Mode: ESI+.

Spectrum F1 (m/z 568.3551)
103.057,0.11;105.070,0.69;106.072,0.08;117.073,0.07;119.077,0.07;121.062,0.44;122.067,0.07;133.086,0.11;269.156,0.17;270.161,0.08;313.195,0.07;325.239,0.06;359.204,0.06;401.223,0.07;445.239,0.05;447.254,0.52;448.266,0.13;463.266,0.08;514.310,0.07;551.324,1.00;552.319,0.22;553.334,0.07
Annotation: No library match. Formula: undetermined. Mass differences fit NH3 to 551.324. Low-mass fragments fit 105.070 C8H9+. RT = 19.7 min

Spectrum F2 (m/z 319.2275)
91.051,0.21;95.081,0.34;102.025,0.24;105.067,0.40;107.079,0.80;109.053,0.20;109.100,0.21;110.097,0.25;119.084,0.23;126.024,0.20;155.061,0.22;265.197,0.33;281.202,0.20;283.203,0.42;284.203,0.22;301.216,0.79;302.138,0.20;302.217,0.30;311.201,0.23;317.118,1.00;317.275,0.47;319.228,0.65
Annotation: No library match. Formula: undetermined. Mass differences fit H2O to 301.216, 2 H2O to 283.203. Low-mass fragments fit 110.097 C7H12N+. RT = 19.3 min

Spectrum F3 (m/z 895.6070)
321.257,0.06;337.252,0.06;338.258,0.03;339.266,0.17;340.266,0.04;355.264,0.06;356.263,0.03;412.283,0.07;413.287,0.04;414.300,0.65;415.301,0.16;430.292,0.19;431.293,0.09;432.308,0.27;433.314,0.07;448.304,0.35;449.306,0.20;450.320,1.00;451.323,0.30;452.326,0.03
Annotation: Tentative composition C52H83N2O10+. Confidence 0.64. RT = 17.4 min.
Peak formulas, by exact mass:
450.320 = C26H44NO5+
448.304 = C26H42NO5+
432.308 = C26H42NO4+
430.292 = C26H40NO4+
414.300 = C26H40NO3+
412.283 = C26H38NO3+
355.264 = C24H35O2+
339.266 = C24H35O+
337.252 = C24H33O+
321.257 = C24H33+

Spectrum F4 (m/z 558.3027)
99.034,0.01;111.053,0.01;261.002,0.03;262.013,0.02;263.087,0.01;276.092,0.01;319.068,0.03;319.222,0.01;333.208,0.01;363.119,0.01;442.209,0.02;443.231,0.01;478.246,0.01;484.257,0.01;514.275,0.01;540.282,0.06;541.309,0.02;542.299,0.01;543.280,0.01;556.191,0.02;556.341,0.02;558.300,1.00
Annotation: Tentative composition C29H45NNaO8+. A better scan would help confirm this. RT = 16.8 min

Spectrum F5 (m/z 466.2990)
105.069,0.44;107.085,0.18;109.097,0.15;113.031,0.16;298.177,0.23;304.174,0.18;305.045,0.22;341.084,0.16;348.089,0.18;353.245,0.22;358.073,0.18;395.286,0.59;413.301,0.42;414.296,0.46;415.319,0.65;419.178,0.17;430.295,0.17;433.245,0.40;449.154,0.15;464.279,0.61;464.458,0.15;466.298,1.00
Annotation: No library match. Formula: undetermined. Low-mass fragments fit 107.085 C8H11+, 105.069 C8H9+. RT = 19.6 min

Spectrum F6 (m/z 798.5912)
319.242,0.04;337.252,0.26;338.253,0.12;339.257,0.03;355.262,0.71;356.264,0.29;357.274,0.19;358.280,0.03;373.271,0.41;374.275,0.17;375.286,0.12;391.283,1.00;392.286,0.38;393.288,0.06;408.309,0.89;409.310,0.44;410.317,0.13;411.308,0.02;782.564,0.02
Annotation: Tentative composition C48H80NO8+. Another ion of the same compound would help confirm this. Confidence 0.80. RT = 18.2 min.
Peak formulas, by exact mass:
410.317 = C28H42O2+•
408.309 = C24H42NO4+
391.283 = C24H39O4+
375.286 = C24H39O3+
373.271 = C24H37O3+
355.262 = C24H35O2+
337.252 = C24H33O+
319.242 = C24H31+

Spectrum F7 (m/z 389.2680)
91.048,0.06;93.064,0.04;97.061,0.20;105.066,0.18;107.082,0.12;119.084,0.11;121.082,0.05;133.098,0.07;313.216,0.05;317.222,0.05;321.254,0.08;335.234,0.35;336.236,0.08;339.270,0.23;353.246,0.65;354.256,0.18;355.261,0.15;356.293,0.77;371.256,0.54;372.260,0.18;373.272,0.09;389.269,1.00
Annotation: Ion C24H37O4+, likely [M+H]+ of C24H36O4; structure open. RT = 17.7 min

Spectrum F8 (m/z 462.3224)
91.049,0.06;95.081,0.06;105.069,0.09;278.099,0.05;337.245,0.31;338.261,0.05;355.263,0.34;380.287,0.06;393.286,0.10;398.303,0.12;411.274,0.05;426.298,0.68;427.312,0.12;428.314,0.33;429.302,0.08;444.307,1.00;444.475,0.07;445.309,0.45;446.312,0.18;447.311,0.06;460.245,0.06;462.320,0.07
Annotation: Ion C27H44NO5+, likely [M+H]+ of C27H43NO5; structure open. Confidence 0.85. RT = 18.4 min.
Peak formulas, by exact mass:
462.320 = precursor
444.307 = C27H42NO4+ (loss of H2O)
426.298 = C27H40NO3+ (loss of 2 H2O)
398.303 = C26H40NO2+ (loss of CH2O2 + H2O)
355.263 = C24H35O2+
278.099 = C14H16NO5+
105.069 = C8H9+
Candidates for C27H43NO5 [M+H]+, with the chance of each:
COC(=O)CNC(=O)CCC(C)C1CCC2C3C(O)CC4CC(=O)CCC4(C)C3CCC12C 34%
COC(=O)CNC(=O)CCC(C)C1CCC2C3CCC4CC(=O)CCC4(C)C3CC(O)C12C (in silico) 3%
something else 63%

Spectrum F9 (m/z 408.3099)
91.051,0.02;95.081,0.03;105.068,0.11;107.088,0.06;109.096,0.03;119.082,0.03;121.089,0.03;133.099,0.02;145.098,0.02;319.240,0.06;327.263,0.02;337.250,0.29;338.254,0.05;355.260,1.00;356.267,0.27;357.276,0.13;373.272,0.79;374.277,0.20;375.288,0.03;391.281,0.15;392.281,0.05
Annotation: Ion C24H42NO4+, likely [M+NH4]+ of C24H38O4; structure open. Confidence 0.99. RT = 18.3 min.
Peak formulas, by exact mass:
391.281 = C24H39O4+ (loss of NH3)
373.272 = C24H37O3+ (loss of H2O + NH3)
356.267 = C24H36O2+•
355.260 = C24H35O2+ (loss of 2 H2O + NH3)
337.250 = C24H33O+ (loss of H9NO3)
319.240 = C24H31+ (loss of H11NO4)
Candidates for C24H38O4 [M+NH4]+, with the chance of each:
3a,7k-chenodeoxy-cholic-acid, CC(CCC(=O)O)C1CCC2C3C(=O)CC4CC(O)CCC4(C)C3CCC12C 30%
12alpha-hydroxy-3-oxo-5beta-cholan-24-oate, CC(CCC(=O)O)C1CCC2C3CCC4CC(=O)CCC4(C)C3CC(O)C12C 17%
CC(CCC(=O)O)C1CCC2C3CC(=O)C4CC(O)CCC4(C)C3CCC12C 5%
something else 48%

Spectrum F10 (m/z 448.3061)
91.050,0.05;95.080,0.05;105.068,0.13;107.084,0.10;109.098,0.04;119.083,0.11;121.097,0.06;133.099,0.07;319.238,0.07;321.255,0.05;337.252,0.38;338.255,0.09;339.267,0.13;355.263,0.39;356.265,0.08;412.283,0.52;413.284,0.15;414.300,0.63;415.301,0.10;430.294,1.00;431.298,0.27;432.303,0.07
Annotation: Ion C26H42NO5+, likely [M+H]+ of C26H41NO5; structure open. Class: Steroids and steroid derivatives. Confidence 0.78. RT = 17.4 min.
Peak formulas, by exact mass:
430.294 = C26H40NO4+ (loss of H2O)
412.283 = C26H38NO3+ (loss of 2 H2O)
355.263 = C24H35O2+ (loss of C2H7NO3)
339.267 = C24H35O+
337.252 = C24H33O+
321.255 = C24H33+
107.084 = C8H11+
105.068 = C8H9+
Candidates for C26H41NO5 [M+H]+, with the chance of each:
CC(CCC(=O)NCC(=O)O)C1CCC2C3CCC4CC(=O)CCC4(C)C3CC(O)C12C (in silico) 8%
CC(CCC(=O)NCC(=O)O)C1CCC2C3C(O)CC4CC(=O)CCC4(C)C3CCC12C (in silico) 4%
something else 88%

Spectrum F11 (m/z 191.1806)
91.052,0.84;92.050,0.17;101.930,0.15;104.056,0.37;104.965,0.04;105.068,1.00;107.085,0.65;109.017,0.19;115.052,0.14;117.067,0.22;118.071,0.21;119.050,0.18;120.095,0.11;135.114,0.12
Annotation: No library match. Formula: undetermined. Low-mass fragments fit 107.085 C8H11+. RT = 19.9 min

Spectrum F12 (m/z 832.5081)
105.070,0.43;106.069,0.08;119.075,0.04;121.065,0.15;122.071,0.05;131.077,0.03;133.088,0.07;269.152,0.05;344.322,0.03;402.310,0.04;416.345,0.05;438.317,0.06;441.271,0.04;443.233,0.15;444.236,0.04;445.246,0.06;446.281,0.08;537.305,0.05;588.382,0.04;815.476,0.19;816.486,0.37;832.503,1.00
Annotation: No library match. Formula: undetermined. Mass differences fit NH3 to 815.476. Low-mass fragments fit 121.065 C8H9O+, 105.070 C8H9+. RT = 19.6 min

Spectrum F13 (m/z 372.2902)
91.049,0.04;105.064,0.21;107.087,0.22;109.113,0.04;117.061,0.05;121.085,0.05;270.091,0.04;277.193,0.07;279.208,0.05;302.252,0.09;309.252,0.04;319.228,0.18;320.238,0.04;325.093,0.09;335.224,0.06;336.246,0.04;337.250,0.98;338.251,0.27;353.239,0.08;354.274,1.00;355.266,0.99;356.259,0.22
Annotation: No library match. Formula: undetermined. Mass differences fit H2O + NH3 to 337.250. Low-mass fragments fit 121.085 C5H13O3+. RT = 17.5 min

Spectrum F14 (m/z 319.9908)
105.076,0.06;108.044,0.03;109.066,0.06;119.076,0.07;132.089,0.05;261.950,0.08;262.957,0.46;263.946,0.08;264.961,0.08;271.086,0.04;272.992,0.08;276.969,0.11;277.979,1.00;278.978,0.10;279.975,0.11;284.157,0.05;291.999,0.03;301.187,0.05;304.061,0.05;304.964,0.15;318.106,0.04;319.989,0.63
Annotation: Reads as inorganic or metal-containing ion. Confidence 0.80. RT = 16.8 min

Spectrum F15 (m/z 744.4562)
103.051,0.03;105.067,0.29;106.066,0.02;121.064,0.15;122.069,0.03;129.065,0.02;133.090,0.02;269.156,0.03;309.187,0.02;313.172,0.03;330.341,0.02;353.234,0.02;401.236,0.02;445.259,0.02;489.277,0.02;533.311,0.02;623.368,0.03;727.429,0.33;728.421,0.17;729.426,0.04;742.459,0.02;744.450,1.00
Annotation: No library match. Formula: undetermined. Mass differences fit NH3 to 727.429. Low-mass fragments fit 129.065 C5H9N2O2+. RT = 19.6 min

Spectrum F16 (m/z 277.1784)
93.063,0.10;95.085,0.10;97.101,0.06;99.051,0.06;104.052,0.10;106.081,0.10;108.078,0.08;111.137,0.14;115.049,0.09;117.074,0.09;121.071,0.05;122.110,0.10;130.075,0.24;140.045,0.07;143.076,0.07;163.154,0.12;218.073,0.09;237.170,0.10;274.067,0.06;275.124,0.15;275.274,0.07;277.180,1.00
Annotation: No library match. Formula: undetermined. Low-mass fragments fit 163.154 C6H19N4O+, 97.101 C7H13+, 95.085 C7H11+. RT = 17.3 min

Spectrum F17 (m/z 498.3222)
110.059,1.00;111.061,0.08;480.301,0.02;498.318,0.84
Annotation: Tentative composition C28H45NNaO5+. Another ion of the same compound would help confirm this. Confidence 0.65. RT = 18.5 min.
Peak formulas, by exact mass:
498.318 = precursor
110.059 = C6H8NO+

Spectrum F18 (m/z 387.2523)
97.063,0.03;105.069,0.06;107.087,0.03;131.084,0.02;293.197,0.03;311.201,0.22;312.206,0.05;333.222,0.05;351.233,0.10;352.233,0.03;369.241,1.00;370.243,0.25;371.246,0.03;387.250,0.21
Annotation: Tentative composition C24H35O4+. This spectrum alone may not be enough to confirm it. Confidence 0.58. RT = 17.1 min.
Peak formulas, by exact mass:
369.241 = C24H33O3+ (loss of H2O)
351.233 = C24H31O2+ (loss of 2 H2O)
311.201 = C21H27O2+ (loss of C3H8O2)
105.069 = C8H9+
Candidates, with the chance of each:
12alpha-hydroxy-3-oxochola-4,6-dien-24-oate, CC(CCC(=O)O)C1CCC2C3C=CC4=CC(=O)CCC4(C)C3CC(O)C12C as [M+H]+ 11%
3alpha,12alpha-Dihydroxy-6-oxo-5beta-chol-7-en-24-oic Acid, CC(CCC(=O)O)C1CCC2C3=CC(=O)C4CC(O)CCC4(C)C3CC(O)C21C as [M+H-H2O]+ 3%
something else 86%

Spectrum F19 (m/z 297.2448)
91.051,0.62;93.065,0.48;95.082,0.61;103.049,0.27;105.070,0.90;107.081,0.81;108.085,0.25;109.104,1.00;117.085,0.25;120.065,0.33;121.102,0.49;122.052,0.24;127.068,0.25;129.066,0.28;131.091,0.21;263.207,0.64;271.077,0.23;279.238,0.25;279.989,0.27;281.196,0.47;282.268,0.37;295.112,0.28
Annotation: Tentative composition C18H33O3+. A better scan would help confirm this. Much of the strong signal is not assigned to this ion. RT = 20.1 min

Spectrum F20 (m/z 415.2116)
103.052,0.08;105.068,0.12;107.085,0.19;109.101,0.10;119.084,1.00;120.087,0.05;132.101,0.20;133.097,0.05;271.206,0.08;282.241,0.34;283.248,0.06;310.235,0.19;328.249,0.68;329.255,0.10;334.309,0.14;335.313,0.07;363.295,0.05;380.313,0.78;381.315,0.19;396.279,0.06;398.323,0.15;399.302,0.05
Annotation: Tentative composition C24H31O6+. Much of the strong signal is not assigned to this ion. RT = 19.5 min

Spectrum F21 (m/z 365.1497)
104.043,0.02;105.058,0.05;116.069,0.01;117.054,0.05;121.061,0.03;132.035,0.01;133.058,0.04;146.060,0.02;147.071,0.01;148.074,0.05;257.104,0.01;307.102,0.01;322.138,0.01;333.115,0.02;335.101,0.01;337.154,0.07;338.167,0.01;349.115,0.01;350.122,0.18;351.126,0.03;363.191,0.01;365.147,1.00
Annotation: Ion C21H21N2O4+, likely [M+H]+ of C21H20N2O4; structure open. Confidence 0.86. RT = 20.4 min.
Peak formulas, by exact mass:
365.147 = precursor
350.122 = C20H18N2O4+•
349.115 = C20H17N2O4+ (loss of CH4)
337.154 = C20H21N2O3+ (loss of CO)
335.101 = C19H15N2O4+ (loss of C2H6)
148.074 = C9H10NO+
146.060 = C9H8NO+
121.061 = C3H9N2O3+
117.054 = C5H9O3+
116.069 = C5H10NO2+
Candidates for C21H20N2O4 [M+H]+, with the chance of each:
Nocazine G, COc1ccc(C=c2c(OC)nc(=Cc3ccc(O)cc3)c(=O)n2C)cc1 14%
COC(=O)c1ccc2[nH]c(=O)c(N3CCCc4cc(OC)ccc43)cc2c1 5%
COC(=O)c1ccc2[nH]c(=O)c(N3CCCc4ccc(OC)cc43)cc2c1 4%
something else 77%

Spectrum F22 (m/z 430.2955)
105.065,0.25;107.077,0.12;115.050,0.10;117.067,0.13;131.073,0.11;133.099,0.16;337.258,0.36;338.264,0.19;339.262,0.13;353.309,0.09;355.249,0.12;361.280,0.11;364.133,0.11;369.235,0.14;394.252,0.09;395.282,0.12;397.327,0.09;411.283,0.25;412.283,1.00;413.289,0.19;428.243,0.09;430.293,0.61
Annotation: Tentative composition C26H40NO4+. Confidence 0.66. RT = 17.2 min.
Peak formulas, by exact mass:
430.293 = precursor
412.283 = C26H38NO3+ (loss of H2O)
395.282 = C26H37NO2+•
355.249 = C23H33NO2+•
337.258 = C20H35NO3+•
133.099 = C10H13+
131.073 = C9H9N+•

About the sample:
Organism or sample type: Bacteria (unidentified marine isolate)
Acquired on: micrOTOF-Q II
Method: C18 reverse phase, ESI positive, micrOTOF-Q II
Extract: ethyl acetate
Insecticidal activity class: C
Medium: A1 liquid medium
Material: bacterial culture extract
Title: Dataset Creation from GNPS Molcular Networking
